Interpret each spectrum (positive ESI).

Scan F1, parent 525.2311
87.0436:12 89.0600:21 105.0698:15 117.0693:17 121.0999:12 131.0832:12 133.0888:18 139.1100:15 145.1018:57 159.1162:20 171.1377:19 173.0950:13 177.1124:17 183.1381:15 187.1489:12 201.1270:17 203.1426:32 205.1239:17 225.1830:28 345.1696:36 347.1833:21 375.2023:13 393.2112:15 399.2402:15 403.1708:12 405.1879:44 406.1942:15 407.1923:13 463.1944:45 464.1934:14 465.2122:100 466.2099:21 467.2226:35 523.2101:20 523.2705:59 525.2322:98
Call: Precursor loses C2H4O2 to 465.2122, C6H12O6 to 345.1696, C12H20O10 to 201.1270. By mass alone: 145.1018 C11H13+, 89.0600 C4H9O2+, 87.0436 C4H7O2+. Possible markers: 89.0600 (polyethylene glycol unit). No formula scored well. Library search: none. Retention 5.7 min.

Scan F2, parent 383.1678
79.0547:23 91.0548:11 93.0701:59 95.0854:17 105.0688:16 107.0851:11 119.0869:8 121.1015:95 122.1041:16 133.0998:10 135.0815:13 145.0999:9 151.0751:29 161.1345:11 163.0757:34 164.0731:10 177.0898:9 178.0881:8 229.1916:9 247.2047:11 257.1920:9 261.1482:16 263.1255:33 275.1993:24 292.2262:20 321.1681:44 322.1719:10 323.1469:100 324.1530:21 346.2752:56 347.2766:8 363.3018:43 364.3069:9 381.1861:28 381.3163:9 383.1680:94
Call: Likely formula C17H28O8 ([M+Na]+, ion C17H28NaO8+). Likely class: Carboxylic acids and derivatives. A better scan would help confirm this. Retention 5.8 min.
Possible structures for C17H28O8 [M+Na]+ (probability): 4,6,8-triacetyloxynonan-2-yl acetate, CC(=O)OC(C)CC(CC(CC(C)OC(C)=O)OC(C)=O)OC(C)=O (20%); [5-acetyloxy-3,3-bis(2-acetyloxyethyl)pentyl] acetate, CC(=O)OCCC(CCOC(C)=O)(CCOC(C)=O)CCOC(C)=O (19%); [(2R,3R,4R,5S)-3,4,5-triacetyloxynonan-2-yl] acetate, CCCCC(OC(C)=O)C(OC(C)=O)C(OC(C)=O)C(C)OC(C)=O (7%); none of these (54%)
Peak formulas, by exact mass: 79.0547: C6H7+; 91.0548: C7H7+; 93.0701: C7H9+; 95.0854: C7H11+; 119.0869: C9H11+; 121.1015: C9H13+; 135.0815: C9H11O+; 151.0751: C9H11O2+; 161.1345: C12H17+; 163.0757: C10H11O2+; 321.1681: C16H26NaO5+; 323.1469: C15H24NaO6+; 383.1680: C17H28NaO8+ (precursor)

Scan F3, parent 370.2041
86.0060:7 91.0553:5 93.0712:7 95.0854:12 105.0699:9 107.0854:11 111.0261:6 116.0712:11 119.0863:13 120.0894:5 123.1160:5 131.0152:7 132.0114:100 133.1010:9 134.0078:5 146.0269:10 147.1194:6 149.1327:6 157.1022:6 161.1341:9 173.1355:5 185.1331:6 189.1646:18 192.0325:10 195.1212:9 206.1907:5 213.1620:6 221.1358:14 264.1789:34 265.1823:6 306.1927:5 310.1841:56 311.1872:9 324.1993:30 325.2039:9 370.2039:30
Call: Likely formula C19H31NO4S ([M+H]+, ion C19H32NO4S+). Likely class: Carboxylic acids and derivatives. Retention 5.8 min.
Peak formulas, by exact mass: 86.0060: C3H4NS+; 91.0553: C7H7+; 93.0712: C7H9+; 95.0854: C7H11+; 105.0699: C8H9+; 107.0854: C8H11+; 111.0261: C6H7S+; 116.0712: C5H10NO2+; 119.0863: C9H11+; 123.1160: C9H15+; 131.0152: C5H7O2S+; 132.0114: C4H6NO2S+; 133.1010: C10H13+; 134.0078: C7H4NS+; 146.0269: C5H8NO2S+; 147.1194: C8H19S+; 149.1327: C11H17+; 157.1022: C12H13+; 173.1355: C10H21S+; 185.1331: C14H17+; 189.1646: C14H21+; 192.0325: C6H10NO4S+; 195.1212: C12H19S+; 206.1907: C14H24N+; 213.1620: C16H21+; 264.1789: C16H26NS+; 310.1841: C17H28NO2S+; 324.1993: C18H30NO2S+; 370.2039: C19H32NO4S+ (precursor)

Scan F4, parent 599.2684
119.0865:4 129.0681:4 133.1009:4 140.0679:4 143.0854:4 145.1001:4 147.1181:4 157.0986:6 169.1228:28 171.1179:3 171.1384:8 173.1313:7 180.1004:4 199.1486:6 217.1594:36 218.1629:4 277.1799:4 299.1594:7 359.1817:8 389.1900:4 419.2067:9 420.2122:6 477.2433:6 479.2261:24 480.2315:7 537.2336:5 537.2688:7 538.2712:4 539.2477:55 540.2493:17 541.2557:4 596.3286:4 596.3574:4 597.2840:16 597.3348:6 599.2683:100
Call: Precursor loses C2H4O2 to 539.2477, C6H12O6 to 419.2067. No formula scored well. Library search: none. Retention 5.8 min.

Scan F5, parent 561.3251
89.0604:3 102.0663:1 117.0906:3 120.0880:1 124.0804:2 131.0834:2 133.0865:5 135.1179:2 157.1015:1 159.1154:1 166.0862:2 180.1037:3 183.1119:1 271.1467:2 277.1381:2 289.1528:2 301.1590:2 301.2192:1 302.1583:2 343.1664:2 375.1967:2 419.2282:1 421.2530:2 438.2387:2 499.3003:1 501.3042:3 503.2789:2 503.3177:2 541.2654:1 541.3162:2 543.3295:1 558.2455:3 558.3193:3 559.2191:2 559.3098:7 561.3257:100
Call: Precursor loses HF to 541.3162, C2H4O2 to 501.3042. By mass alone: 135.1179 C10H15+, 89.0604 C4H9O2+. Possible markers: 89.0604 (polyethylene glycol unit). No formula scored well. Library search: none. Retention 5.8 min.

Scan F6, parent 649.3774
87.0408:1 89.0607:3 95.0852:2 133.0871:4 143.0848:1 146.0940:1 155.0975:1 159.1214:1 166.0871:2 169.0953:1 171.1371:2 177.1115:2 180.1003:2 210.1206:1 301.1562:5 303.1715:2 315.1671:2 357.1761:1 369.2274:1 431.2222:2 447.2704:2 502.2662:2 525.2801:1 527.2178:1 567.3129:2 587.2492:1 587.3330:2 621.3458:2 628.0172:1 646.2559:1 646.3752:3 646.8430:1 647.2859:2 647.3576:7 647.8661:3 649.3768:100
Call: Precursor loses C2H4 to 621.3458. By mass alone: 89.0607 C4H9O2+. Possible markers: 89.0607 (polyethylene glycol unit). No formula scored well. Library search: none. Retention 5.8 min.

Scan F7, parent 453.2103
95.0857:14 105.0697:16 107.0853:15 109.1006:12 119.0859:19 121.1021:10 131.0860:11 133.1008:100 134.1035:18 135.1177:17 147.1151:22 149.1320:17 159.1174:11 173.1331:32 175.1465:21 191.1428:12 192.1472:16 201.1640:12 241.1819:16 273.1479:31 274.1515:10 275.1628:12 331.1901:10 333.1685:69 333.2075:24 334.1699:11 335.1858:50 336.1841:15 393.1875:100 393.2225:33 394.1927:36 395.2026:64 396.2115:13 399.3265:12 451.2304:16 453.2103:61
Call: Precursor loses C2H4O2 to 393.1875, C6H12O6 to 273.1479. By mass alone: 135.1177 C10H15+, 121.1021 C9H13+. No formula scored well. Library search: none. Retention 5.8 min.

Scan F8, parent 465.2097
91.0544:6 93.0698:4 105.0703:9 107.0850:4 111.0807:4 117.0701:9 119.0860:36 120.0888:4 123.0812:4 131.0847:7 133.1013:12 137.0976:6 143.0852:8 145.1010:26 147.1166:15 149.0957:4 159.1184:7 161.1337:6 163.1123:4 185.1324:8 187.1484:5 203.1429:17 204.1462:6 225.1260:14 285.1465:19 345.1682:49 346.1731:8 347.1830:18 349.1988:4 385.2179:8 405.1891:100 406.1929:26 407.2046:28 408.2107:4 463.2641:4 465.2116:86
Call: Likely formula C22H34O9 ([M+Na]+, ion C22H34NaO9+). A better scan would help confirm this. Retention 5.9 min.
Peak formulas, by exact mass: 91.0544: C7H7+; 105.0703: C8H9+; 111.0807: C7H11O+; 117.0701: C9H9+; 119.0860: C9H11+; 133.1013: C10H13+; 137.0976: C9H13O+; 143.0852: C11H11+; 145.1010: C11H13+; 147.1166: C11H15+; 159.1184: C12H15+; 161.1337: C12H17+; 163.1123: C11H15O+; 187.1484: C14H19+; 285.1465: C16H22NaO3+; 405.1891: C20H30NaO7+; 465.2116: C22H34NaO9+ (precursor)

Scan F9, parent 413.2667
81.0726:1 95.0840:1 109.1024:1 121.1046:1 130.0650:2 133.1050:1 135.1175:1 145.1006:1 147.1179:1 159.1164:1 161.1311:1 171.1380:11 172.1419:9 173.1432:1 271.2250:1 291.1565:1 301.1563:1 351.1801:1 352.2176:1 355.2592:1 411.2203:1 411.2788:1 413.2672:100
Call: The ion is C24H38NaO4+. This ion alone may not settle the call. Retention 6.0 min.

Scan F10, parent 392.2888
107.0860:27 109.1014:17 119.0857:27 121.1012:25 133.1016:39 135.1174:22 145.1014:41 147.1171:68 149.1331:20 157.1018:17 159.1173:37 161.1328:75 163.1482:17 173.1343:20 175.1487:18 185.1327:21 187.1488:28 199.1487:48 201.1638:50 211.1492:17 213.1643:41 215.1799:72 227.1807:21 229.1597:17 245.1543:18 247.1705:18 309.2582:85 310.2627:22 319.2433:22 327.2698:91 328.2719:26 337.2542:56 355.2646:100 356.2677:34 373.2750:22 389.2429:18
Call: By mass alone: 149.1331 C11H17+. No formula scored well. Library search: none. Retention 6.0 min.

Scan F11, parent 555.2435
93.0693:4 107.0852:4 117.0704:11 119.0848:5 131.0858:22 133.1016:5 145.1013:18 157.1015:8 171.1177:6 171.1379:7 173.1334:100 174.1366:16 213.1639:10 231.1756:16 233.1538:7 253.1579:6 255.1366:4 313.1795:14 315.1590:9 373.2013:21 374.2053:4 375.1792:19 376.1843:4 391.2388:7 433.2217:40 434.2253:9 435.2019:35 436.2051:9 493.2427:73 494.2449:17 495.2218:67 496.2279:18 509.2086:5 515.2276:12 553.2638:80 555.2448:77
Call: Precursor loses C2H4O2 to 495.2218, C6H12O6 to 375.1792. No formula scored well. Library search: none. Retention 6.3 min.

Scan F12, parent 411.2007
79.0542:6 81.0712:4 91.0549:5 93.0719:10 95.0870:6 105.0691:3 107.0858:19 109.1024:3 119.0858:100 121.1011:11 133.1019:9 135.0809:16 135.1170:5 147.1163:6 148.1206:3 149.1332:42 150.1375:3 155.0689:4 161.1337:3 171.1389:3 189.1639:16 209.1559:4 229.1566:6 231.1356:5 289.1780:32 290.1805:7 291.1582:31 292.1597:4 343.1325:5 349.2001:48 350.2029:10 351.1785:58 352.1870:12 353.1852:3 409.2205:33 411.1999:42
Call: Likely formula C19H32O8 ([M+Na]+, ion C19H32NaO8+). A better scan would help confirm this. Retention 6.3 min.
Peak formulas, by exact mass: 79.0542: C6H7+; 81.0712: C6H9+; 91.0549: C7H7+; 95.0870: C7H11+; 107.0858: C8H11+; 119.0858: C9H11+; 121.1011: C9H13+; 133.1019: C10H13+; 135.0809: C9H11O+; 135.1170: C10H15+; 149.1332: C11H17+; 189.1639: C14H21+; 209.1559: C13H21O2+; 231.1356: C13H20NaO2+; 349.2001: C18H30NaO5+; 351.1785: C17H28NaO6+; 411.1999: C19H32NaO8+ (precursor)

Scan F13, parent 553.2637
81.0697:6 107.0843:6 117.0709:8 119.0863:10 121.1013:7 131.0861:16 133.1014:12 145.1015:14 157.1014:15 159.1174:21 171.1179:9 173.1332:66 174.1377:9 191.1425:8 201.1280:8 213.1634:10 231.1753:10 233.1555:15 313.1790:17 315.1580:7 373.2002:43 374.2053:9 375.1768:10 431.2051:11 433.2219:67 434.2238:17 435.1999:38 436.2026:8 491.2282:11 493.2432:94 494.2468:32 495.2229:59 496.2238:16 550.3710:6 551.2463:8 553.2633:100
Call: Precursor loses C2H4O2 to 493.2432, C6H12O6 to 373.2002. Tentative formulas, best first: C26H42NaO11+, score 0.12. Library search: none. Retention 6.3 min.

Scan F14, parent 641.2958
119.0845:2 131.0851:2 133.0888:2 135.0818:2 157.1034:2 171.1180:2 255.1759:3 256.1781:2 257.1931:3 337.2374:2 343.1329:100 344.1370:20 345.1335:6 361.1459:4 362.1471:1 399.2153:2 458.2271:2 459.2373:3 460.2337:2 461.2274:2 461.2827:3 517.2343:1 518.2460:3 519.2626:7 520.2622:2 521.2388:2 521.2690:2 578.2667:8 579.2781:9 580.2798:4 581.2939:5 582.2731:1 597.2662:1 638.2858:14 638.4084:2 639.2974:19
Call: Tentative formulas, best first: C28H50O14P+, score 0.36. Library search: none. Retention 6.4 min.

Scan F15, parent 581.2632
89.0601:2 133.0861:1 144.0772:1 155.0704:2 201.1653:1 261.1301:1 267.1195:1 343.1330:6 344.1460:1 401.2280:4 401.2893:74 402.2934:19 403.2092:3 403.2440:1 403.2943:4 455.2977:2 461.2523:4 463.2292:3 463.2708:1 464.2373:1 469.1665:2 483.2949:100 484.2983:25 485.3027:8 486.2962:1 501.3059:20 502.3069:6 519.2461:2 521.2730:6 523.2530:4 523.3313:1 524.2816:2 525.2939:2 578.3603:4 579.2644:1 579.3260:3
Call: Tentative composition C24H46NaO12S+. Retention 6.4 min.
Peak formulas, by exact mass: 343.1330: C14H24NaO8+; 483.2949: C24H44NaO8+; 501.3059: C24H46NaO9+

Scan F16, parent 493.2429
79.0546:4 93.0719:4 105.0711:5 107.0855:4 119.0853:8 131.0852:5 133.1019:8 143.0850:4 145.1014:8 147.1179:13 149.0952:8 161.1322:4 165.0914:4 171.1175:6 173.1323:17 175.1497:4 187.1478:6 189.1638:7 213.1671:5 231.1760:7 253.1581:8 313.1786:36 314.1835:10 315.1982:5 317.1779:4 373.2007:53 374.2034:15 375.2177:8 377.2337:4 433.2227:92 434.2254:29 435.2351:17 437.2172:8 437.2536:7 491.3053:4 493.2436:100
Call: Precursor loses C2H4O2 to 433.2227, C6H12O6 to 313.1786. Tentative formulas, best first: C24H38NaO9+, score 0.12. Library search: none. Retention 6.4 min.

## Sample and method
Sample origin: Homo sapiens
MS platform: maXis
Preparation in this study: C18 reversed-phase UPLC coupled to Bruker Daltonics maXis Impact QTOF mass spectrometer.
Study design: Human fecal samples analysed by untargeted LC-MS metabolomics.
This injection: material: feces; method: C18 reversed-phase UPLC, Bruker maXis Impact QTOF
Data set: ONR - Human- QTOF
